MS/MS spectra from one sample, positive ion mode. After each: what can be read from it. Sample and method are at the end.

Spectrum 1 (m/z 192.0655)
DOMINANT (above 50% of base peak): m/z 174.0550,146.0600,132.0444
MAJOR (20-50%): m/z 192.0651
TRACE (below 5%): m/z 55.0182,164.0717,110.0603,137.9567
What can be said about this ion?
Tentatively (2-oxo-2,3-dihydro-1H-indol-3-yl)acetic acid, O=C(O)CC1C(O)=Nc2ccccc21 (C10H9NO3, [M+H]+). Class: Indoles and derivatives. Retention 9.2 min.
Ranked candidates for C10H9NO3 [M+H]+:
- (2-oxo-2,3-dihydro-1H-indol-3-yl)acetic acid, O=C(O)CC1C(O)=Nc2ccccc21, p=0.56
- 4-hydroxy-1,2-dihydroquinoline-2-carboxylic acid, O=C(O)C1C=C(O)c2ccccc2N1, p=0.03
- none of these, p=0.41

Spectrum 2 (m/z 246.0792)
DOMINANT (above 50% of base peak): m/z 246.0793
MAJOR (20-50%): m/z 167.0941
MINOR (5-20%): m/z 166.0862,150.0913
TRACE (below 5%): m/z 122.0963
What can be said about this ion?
Ion C10H16NO4S+, likely [M+H]+ of C10H15NO4S; structure open. Retention 9.4 min.

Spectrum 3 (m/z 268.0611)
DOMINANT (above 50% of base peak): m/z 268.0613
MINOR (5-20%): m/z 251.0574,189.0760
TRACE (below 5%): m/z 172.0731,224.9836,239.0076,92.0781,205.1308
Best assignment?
Best ion formula, uncertain: C10H15NNaO4S+. Retention 9.4 min.

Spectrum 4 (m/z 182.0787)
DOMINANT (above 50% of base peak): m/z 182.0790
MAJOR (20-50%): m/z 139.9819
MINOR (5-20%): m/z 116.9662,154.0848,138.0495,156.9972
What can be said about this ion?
Best ion formula, uncertain: C7H13NNaO3+. This ion alone may not settle the call. Retention 9.7 min.

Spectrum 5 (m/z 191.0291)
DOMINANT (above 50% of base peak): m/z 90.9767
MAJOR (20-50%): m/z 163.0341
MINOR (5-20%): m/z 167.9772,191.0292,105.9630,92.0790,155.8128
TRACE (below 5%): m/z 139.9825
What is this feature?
Likely inorganic or metal-containing ion. Retention 10.4 min.

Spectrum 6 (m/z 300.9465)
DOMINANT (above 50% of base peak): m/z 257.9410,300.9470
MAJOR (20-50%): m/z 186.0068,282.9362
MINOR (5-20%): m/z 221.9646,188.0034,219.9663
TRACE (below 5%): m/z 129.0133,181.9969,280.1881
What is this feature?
Likely inorganic or metal-containing ion. Retention 10.4 min.

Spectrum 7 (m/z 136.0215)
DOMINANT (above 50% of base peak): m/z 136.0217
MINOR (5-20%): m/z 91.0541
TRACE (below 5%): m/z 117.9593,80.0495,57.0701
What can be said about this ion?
Best ion formula, uncertain: C7H6NS+. Retention 10.6 min.

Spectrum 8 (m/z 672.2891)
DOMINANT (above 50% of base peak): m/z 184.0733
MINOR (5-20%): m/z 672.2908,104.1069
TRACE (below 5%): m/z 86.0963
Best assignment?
Ranked ion formulas (unconfirmed): C35H43N3NaO9+, score 0.26. Fragments with one fitting formula: 104.1069 C5H14NO+. Retention 13.2 min.

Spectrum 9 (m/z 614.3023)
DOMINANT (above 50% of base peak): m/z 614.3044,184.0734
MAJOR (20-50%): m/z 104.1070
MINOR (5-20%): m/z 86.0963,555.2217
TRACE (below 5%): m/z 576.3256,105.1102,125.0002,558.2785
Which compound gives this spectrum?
Fragments with one fitting formula: 104.1070 C5H14NO+, 86.0963 C5H12N+. Often a marker: 104.1070 (choline); isomers are possible. Retention 13.3 min.

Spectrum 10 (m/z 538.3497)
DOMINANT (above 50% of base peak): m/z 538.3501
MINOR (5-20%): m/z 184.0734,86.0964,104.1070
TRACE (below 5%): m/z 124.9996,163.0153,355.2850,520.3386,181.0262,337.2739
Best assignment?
Probably LPC 18:1;O, C26H52NO8P, as [M+H]+. Retention 13.3 min.

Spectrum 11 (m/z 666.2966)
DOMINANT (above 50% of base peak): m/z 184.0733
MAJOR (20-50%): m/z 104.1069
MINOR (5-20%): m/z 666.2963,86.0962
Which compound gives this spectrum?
Fragments with one fitting formula: 104.1069 C5H14NO+, 86.0962 C5H12N+. Often a marker: 104.1069 (choline); isomers are possible. Retention 13.4 min.

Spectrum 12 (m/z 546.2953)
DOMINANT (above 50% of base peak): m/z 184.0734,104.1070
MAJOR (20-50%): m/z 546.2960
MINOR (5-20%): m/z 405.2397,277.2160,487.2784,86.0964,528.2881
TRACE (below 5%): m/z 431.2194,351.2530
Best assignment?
Fragments with one fitting formula: 104.1070 C5H14NO+, 86.0964 C5H12N+. Often a marker: 104.1070 (choline); isomers are possible. Retention 13.5 min.

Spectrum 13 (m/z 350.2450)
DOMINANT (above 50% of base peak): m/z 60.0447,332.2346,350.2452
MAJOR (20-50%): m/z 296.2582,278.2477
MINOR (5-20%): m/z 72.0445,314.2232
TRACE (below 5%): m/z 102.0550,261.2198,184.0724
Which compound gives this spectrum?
Neutral losses: H2O to 332.2346. Fragments with one fitting formula: 72.0445 C3H6NO+, 60.0447 C2H6NO+. Retention 13.5 min.

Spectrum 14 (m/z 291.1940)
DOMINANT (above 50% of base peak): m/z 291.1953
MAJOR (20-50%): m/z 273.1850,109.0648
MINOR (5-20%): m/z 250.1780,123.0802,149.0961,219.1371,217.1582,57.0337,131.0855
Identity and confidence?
Best ion formula, uncertain: C18H27O3+. A better scan would help confirm this. Retention 13.6 min.

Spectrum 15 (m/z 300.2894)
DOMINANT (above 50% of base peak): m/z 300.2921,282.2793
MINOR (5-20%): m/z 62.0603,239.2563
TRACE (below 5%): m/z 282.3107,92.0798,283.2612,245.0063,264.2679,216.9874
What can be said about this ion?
Ranked ion formulas (unconfirmed): C18H38NO2+, score 0.94. The first would be C18H37NO2 as [M+H]+. Under C18H38NO2+: fragment formulas: 282.2793 C18H36NO+, 62.0603 C2H8NO+. Neutral losses: H2O to 282.2793. Retention 13.7 min.

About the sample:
Sample origin: Homo sapiens
Preparation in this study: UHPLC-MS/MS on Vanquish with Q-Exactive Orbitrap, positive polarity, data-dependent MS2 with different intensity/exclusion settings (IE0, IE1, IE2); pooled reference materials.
Sample: method: LC-MS/MS positive, data-dependent MS2 setting IE0; material: plasma
Data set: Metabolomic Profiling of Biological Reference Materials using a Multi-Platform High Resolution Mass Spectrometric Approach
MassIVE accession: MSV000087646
